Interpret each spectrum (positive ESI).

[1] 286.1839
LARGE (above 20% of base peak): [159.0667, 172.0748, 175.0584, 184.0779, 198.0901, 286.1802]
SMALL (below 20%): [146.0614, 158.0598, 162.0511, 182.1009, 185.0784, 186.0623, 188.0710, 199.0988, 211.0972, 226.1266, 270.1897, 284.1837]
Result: [M+H]+ of C18H23NO2; best candidate, uncertain: 1-hydroxy-2-(non-1-en-1-yl)quinolin-4-one, CCCCCCCC=Cc1cc(=O)c2ccccc2n1O. tR 4.1 min.

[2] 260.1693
LARGE (above 20% of base peak): [175.0627, 260.1653 [C16H22NO2+ precursor]]
SMALL (below 20%): [146.0604 [C9H8NO+], 147.0667, 159.0688, 172.0753, 176.0659, 186.0545, 188.0703 [C11H10NO2+], 189.0743, 202.0890, 258.1825]
Result: Likely formula C16H21NO2 ([M+H]+, ion C16H22NO2+). tR 4.1 min.
Chance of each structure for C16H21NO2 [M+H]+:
- 2-heptyl-3-hydroxy-4(1H)-Quinolone, CCCCCCCc1nc2ccccc2c(O)c1O, p=25%
- other, p=75%

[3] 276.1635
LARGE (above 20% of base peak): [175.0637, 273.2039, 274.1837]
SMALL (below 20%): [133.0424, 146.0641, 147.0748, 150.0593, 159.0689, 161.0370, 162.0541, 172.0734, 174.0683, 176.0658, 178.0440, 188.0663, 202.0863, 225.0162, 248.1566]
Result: Likely calcium adduct ion: CaC15H26NO+. This scan alone may not settle the call. tR 4.2 min.

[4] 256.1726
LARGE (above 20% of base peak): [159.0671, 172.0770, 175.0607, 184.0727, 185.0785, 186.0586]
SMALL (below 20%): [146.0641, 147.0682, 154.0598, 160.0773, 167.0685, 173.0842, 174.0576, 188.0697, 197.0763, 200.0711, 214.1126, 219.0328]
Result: Likely calcium adduct ion: CaC13H28O2+. tR 4.2 min.

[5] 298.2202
LARGE (above 20% of base peak): [159.0682, 172.0768 [C11H10NO+], 173.0832, 298.2180 [C20H28NO+ precursor]]
SMALL (below 20%): [137.9690, 151.1153, 158.0571, 160.0748 [C10H10NO+], 161.0683, 169.1016 [C13H13+], 176.8978, 183.0629, 184.0725, 196.0757, 197.0766, 212.0988, 284.0285, 296.1987]
Result: Likely formula C20H27NO ([M+H]+, ion C20H28NO+). This scan alone may not settle the call. tR 4.2 min.
Chance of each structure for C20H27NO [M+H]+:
- 2-[(Z)-undec-4-enyl]-1H-quinolin-4-one, CCCCCCC=CCCCc1cc(=O)c2ccccc2[nH]1, p=9%
- 2-undec-3-enyl-1H-quinolin-4-one, CCCCCCCC=CCCc1cc(=O)c2ccccc2[nH]1, p=4%
- other, p=87%

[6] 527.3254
LARGE (above 20% of base peak): [270.1857, 273.2088 [C15H29O4+]]
SMALL (below 20%): [187.0515, 208.0340, 210.9956, 257.1552 [C17H21O2+], 258.1826, 259.1811, 260.1628, 261.1487, 271.1901, 272.1986, 294.9817, 357.1913, 358.2306, 381.2564, 440.9226, 527.3264]
Result: [M+Na]+ of C26H48O9; a weak lead is Rha-C10-C10, CCCCCCCC(CC(=O)O)OC(=O)CC(CCCCCCC)OC1OC(C)C(O)C(O)C1O or something close to it. This scan alone may not settle the call. tR 4.2 min.
Chance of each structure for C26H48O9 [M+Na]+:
- Rha-C10-C10, CCCCCCCC(CC(=O)O)OC(=O)CC(CCCCCCC)OC1OC(C)C(O)C(O)C1O, p=28%
- other, p=72%

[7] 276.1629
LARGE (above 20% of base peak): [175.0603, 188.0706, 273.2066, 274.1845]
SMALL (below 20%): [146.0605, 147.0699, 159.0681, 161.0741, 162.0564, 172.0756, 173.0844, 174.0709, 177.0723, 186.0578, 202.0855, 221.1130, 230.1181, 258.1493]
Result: Likely formula C16H21NO3 ([M+H]+, ion C16H22NO3+). Some main peaks are unassigned, so the spectrum may be mixed. tR 4.3 min.

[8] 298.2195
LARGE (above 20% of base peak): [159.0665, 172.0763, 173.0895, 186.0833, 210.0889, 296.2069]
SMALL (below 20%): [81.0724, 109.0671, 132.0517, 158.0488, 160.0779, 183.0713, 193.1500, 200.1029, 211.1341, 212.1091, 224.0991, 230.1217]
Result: Ion formula probably C20H28NO+. This scan alone may not settle the call. tR 4.3 min.

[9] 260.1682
LARGE (above 20% of base peak): [175.0620, 260.1643 [C16H22NO2+ precursor]]
SMALL (below 20%): [119.0715, 146.0591 [C9H8NO+], 147.0663, 148.0723, 159.0611, 161.0435, 174.0513, 176.0692 [C10H10NO2+], 186.0553, 187.0590, 188.0704 [C11H10NO2+], 189.0769, 200.0802, 202.0875, 258.1519]
Result: Likely formula C16H21NO2 ([M+H]+, ion C16H22NO2+). tR 4.3 min.
Chance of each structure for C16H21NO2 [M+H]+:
- 2-heptyl-3-hydroxy-4(1H)-Quinolone, CCCCCCCc1nc2ccccc2c(O)c1O, p=38%
- other, p=62%

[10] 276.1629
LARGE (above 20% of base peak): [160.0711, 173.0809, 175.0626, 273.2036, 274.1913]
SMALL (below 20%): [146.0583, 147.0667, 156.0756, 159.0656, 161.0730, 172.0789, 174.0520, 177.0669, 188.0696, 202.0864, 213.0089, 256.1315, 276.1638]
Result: Composition C16H22NO3+; not identified further. This scan alone may not settle the call. Some main peaks are unassigned, so the spectrum may be mixed. tR 4.3 min.

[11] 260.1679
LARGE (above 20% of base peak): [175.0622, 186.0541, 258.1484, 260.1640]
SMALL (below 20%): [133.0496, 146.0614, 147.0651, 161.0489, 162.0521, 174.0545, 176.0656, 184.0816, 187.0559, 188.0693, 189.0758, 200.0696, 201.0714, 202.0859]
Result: Likely formula C16H21NO2 ([M+H]+, ion C16H22NO2+). tR 4.4 min.

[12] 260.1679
LARGE (above 20% of base peak): [175.0627, 260.1643 [C16H22NO2+ precursor]]
SMALL (below 20%): [93.0602, 118.0376, 119.0747, 129.0585, 146.0596 [C9H8NO+], 147.0666, 162.0564 [C9H8NO2+], 174.0523, 176.0637, 186.0527, 187.0591, 188.0699 [C11H10NO2+], 189.0791, 200.0726, 202.0901, 258.1505]
Result: [M+H]+ of C16H21NO2; best candidate, uncertain: 2-heptyl-3-hydroxy-4(1H)-Quinolone, CCCCCCCc1nc2ccccc2c(O)c1O. tR 4.4 min.
Chance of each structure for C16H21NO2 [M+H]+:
- 2-heptyl-3-hydroxy-4(1H)-Quinolone, CCCCCCCc1nc2ccccc2c(O)c1O, p=51%
- other, p=49%

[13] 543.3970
LARGE (above 20% of base peak): [270.1853 [C18H24NO+], 271.1899, 272.2001 [C18H26NO+]]
SMALL (below 20%): [185.0809, 229.9091, 273.2050, 274.2020, 284.1892, 286.1805, 288.1897, 298.2170, 300.1931, 308.1524, 523.2784]
Result: Ion formula probably C36H51N2O2+. tR 4.4 min.

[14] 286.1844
LARGE (above 20% of base peak): [159.0663, 172.0751 [C11H10NO+], 175.0619, 184.0760 [C12H10NO+], 186.0793, 198.0871, 284.2003, 286.1809 [C18H24NO2+ precursor]]
SMALL (below 20%): [146.0629, 158.0586 [C10H8NO+], 160.0755 [C10H10NO+], 162.0534 [C9H8NO2+], 174.0537 [C10H8NO2+], 176.0712 [C10H10NO2+], 183.0670, 188.0697 [C11H10NO2+], 200.1104, 212.1094 [C14H14NO+]]
Result: Likely formula C18H23NO2 ([M+H]+, ion C18H24NO2+). tR 4.4 min.

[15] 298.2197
LARGE (above 20% of base peak): [159.0669, 172.0766 [C11H10NO+], 298.2154 [C20H28NO+ precursor]]
SMALL (below 20%): [145.0499, 158.0585 [C10H8NO+], 160.0707, 161.0760, 173.0824, 182.1011, 183.0626, 184.0704, 186.0897 [C12H12NO+], 188.0724, 197.0762, 198.0885, 212.1076 [C14H14NO+], 216.0806, 296.2054]
Result: [M+H]+ of C20H27NO; a weak lead is CCCCCCCCC=CCc1cc(=O)c2ccccc2[nH]1 or something close to it. tR 4.4 min.
Chance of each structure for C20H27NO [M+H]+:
- CCCCCCCCC=CCc1cc(=O)c2ccccc2[nH]1, p=50%
- 2-[(E)-dec-1-enyl]-1-methylquinolin-4-one, CCCCCCCCC=Cc1cc(=O)c2ccccc2n1C, p=6%
- 2-octyl-1-prop-1-enylquinolin-4-one, CC=Cn1c(CCCCCCCC)cc(=O)c2ccccc21, p=4%
- other, p=40%

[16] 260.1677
LARGE (above 20% of base peak): [175.0627, 260.1660 [C16H22NO2+ precursor]]
SMALL (below 20%): [93.0486, 118.0654 [C8H8N+], 130.0638 [C9H8N+], 146.0583 [C9H8NO+], 147.0683, 148.0692, 160.0585, 176.0697 [C10H10NO2+], 186.0555, 187.0513, 188.0670, 189.0792, 190.0855 [C11H12NO2+], 200.0978, 202.0796, 258.1494]
Result: [M+H]+ of C16H21NO2; best candidate, uncertain: 2-heptyl-3-hydroxy-4(1H)-Quinolone, CCCCCCCc1nc2ccccc2c(O)c1O. tR 4.5 min.
Chance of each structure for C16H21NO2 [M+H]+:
- 2-heptyl-3-hydroxy-4(1H)-Quinolone, CCCCCCCc1nc2ccccc2c(O)c1O, p=53%
- other, p=47%

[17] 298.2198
LARGE (above 20% of base peak): [159.0676, 172.0750 [C11H10NO+], 298.2155 [C20H28NO+ precursor]]
SMALL (below 20%): [145.0526, 160.0721, 173.0796, 183.0679, 184.0725, 185.0863, 186.0882, 188.0726, 196.0773, 198.0921 [C13H12NO+], 210.0890, 212.1090 [C14H14NO+], 224.1037, 225.1023, 296.1990]
Result: [M+H]+ of C20H27NO; a weak lead is CCCCCCCCC=CCc1cc(=O)c2ccccc2[nH]1 or something close to it. Likely class: Quinolines and derivatives. tR 4.5 min.
Chance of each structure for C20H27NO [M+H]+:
- CCCCCCCCC=CCc1cc(=O)c2ccccc2[nH]1, p=50%
- 2-[(E)-dec-1-enyl]-1-methylquinolin-4-one, CCCCCCCCC=Cc1cc(=O)c2ccccc2n1C, p=6%
- 2-octyl-1-prop-1-enylquinolin-4-one, CC=Cn1c(CCCCCCCC)cc(=O)c2ccccc21, p=4%
- other, p=40%

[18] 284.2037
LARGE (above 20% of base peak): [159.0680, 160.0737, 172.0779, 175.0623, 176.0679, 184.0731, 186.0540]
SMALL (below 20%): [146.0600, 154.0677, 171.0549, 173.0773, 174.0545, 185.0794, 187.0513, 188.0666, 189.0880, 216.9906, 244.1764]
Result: Likely calcium adduct ion: CaC15H32O2+. tR 4.5 min.

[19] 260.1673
LARGE (above 20% of base peak): [175.0625, 260.1639 [C16H22NO2+ precursor]]
SMALL (below 20%): [118.0654 [C8H8N+], 146.0618 [C9H8NO+], 147.0651, 159.0442, 162.0566 [C9H8NO2+], 162.9422, 174.0608, 176.0656, 186.0541, 187.0546, 188.0696 [C11H10NO2+], 189.0774, 200.1102, 202.0830, 241.0591, 258.1483]
Result: Likely formula C16H21NO2 ([M+H]+, ion C16H22NO2+). tR 4.5 min.
Chance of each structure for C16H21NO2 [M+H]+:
- 2-heptyl-3-hydroxy-4(1H)-Quinolone, CCCCCCCc1nc2ccccc2c(O)c1O, p=38%
- other, p=62%

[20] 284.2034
LARGE (above 20% of base peak): [159.0680, 284.2030 [C19H26NO+ precursor]]
SMALL (below 20%): [130.0685, 146.0551, 158.0619 [C10H8NO+], 160.0739, 172.0771 [C11H10NO+], 173.0835, 175.0619, 183.0695, 184.0772 [C12H10NO+], 185.0805, 186.0591, 187.0973, 198.0900 [C13H12NO+], 200.1050 [C13H14NO+], 212.1057 [C14H14NO+], 213.1071]
Result: Likely formula C19H25NO ([M+H]+, ion C19H26NO+). Likely class: Quinolines and derivatives. tR 4.5 min.
Chance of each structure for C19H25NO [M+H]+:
- CCCCCCCCC=Cc1cc(=O)c2ccccc2[nH]1 (in silico), p=13%
- 3-methyl-2-[(E)-non-1-enyl]-1H-quinolin-4-one, CCCCCCCC=Cc1[nH]c2ccccc2c(=O)c1C, p=3%
- other, p=84%

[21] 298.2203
LARGE (above 20% of base peak): [159.0668, 172.0755 [C11H10NO+], 298.2160 [C20H28NO+ precursor]]
SMALL (below 20%): [145.0532, 158.0575, 160.0710, 161.0753, 173.0793, 183.0672, 184.0779, 185.0815, 186.0898 [C12H12NO+], 198.0993, 199.0961, 200.1064 [C13H14NO+], 210.0874, 211.0996, 296.2002]
Result: [M+H]+ of C20H27NO; a weak lead is CCCCCCCCC=CCc1cc(=O)c2ccccc2[nH]1 or something close to it. tR 4.6 min.
Chance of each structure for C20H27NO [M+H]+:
- CCCCCCCCC=CCc1cc(=O)c2ccccc2[nH]1, p=51%
- 2-[(E)-dec-1-enyl]-1-methylquinolin-4-one, CCCCCCCCC=Cc1cc(=O)c2ccccc2n1C, p=6%
- 2-octyl-1-prop-1-enylquinolin-4-one, CC=Cn1c(CCCCCCCC)cc(=O)c2ccccc21, p=4%
- other, p=39%

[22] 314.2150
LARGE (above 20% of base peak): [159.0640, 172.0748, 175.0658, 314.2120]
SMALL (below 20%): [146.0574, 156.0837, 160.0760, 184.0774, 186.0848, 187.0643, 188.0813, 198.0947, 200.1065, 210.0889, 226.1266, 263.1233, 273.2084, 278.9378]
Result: Ion formula probably C20H28NO2+. This scan alone may not settle the call. tR 4.6 min.

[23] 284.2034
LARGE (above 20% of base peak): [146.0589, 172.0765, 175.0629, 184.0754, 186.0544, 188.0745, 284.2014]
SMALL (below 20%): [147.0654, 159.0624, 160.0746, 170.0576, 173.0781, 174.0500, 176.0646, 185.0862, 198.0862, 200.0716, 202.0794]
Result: Likely calcium adduct ion: CaC13H30N3O+. tR 4.6 min.

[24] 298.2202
LARGE (above 20% of base peak): [159.0677, 172.0757 [C11H10NO+], 298.2161 [C20H28NO+ precursor]]
SMALL (below 20%): [158.0594 [C10H8NO+], 160.0725, 173.0807, 174.0827, 184.0750 [C12H10NO+], 186.0892 [C12H12NO+], 187.0888, 196.0753, 198.0909 [C13H12NO+], 200.1096, 210.0888, 211.0992, 212.1018, 214.1198, 296.2010]
Result: [M+H]+ of C20H27NO; a weak lead is CCCCCCCCC=CCc1cc(=O)c2ccccc2[nH]1 or something close to it. tR 4.6 min.
Chance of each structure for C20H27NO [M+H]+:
- CCCCCCCCC=CCc1cc(=O)c2ccccc2[nH]1, p=52%
- 2-[(E)-dec-1-enyl]-1-methylquinolin-4-one, CCCCCCCCC=Cc1cc(=O)c2ccccc2n1C, p=6%
- 2-octyl-1-prop-1-enylquinolin-4-one, CC=Cn1c(CCCCCCCC)cc(=O)c2ccccc21, p=4%
- other, p=38%

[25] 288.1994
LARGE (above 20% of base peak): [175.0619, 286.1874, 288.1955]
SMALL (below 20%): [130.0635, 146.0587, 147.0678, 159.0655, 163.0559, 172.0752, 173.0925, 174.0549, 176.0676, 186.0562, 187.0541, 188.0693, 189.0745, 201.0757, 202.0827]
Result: Likely magnesium adduct ion: MgC14H29N2ONa+. tR 4.6 min.

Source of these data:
Organism: Pseudomonas aeruginosa
Mass spectrometer: microTOF LC
Genotype: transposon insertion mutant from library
Strain: PA14
Extract: ethyl acetate/methanol
Data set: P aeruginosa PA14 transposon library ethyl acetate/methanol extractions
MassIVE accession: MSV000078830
